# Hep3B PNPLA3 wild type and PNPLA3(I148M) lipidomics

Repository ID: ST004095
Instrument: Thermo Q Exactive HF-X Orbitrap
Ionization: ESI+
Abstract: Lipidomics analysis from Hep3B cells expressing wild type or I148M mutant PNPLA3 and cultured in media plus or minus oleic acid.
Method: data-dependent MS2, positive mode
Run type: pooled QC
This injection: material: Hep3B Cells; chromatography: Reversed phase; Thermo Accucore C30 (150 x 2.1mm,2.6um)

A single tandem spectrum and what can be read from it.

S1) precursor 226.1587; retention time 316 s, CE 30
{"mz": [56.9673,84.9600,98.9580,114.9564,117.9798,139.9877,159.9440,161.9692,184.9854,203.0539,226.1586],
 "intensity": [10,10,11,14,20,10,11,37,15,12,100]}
Reads as inorganic or metal-containing ion. A better scan would help confirm this. Estimated probability 0.78. The spectrum may be mixed.
